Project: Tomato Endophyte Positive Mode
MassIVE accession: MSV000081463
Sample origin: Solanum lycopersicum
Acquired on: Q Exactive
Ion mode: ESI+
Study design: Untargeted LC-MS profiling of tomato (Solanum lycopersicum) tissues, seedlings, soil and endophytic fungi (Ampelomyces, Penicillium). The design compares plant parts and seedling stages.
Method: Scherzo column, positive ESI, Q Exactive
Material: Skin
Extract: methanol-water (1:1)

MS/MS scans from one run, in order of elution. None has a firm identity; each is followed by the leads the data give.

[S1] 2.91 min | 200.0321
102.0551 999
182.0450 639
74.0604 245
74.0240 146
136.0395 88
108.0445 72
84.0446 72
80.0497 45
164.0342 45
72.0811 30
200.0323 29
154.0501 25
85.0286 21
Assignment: Tentatively o-phosphohomoserine, NC(CCOP(=O)(O)O)C(=O)O (C4H10NO6P, [M+H]+). Likely class: Carboxylic acids and derivatives. Confidence 0.61.
Peak formulas, by exact mass: 200.0323 = precursor; 102.0551 = C4H8NO2+ (loss of H3PO4); 84.0446 = C4H6NO+ (loss of H5O5P); 74.0604 = C3H8NO+ (loss of CH3O5P); 74.0240 = C2H4NO2+ (loss of C2H7O4P)
Chance of each structure for C4H10NO6P [M+H]+: o-phosphohomoserine, NC(CCOP(=O)(O)O)C(=O)O: 0.61; phosphono (2S)-2-amino-4-hydroxybutanoate, NC(CCO)C(=O)OP(=O)(O)O: 0.03; none of these: 0.36

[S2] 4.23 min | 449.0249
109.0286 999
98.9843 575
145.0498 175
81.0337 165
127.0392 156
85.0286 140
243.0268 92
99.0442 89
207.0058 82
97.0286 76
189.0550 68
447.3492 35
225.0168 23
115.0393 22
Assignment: Small ions: 127.0392 C6H7O3+, 109.0286 C6H5O2+, 99.0442 C5H7O2+, 97.0286 C5H5O2+, 85.0286 C4H5O2+, 81.0337 C5H5O+. Candidate ion formulas, none certain: C17H15NaO11P+ 0.37.

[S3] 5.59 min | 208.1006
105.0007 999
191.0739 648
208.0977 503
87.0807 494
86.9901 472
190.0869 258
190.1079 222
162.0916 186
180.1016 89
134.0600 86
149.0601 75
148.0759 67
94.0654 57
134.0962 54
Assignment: Losses from the precursor: NH3 to 191.0739. Candidate ion formulas, none certain: C8H18NO3S+ 0.84. If right, neutral C8H17NO3S, [M+H]+. Assuming C8H18NO3S+: fragment formulas: 191.0739 C8H15O3S+, 105.0007 C3H5O2S+, 94.0654 C6H8N+, 87.0807 C5H11O+, 86.9901 C3H3OS+.
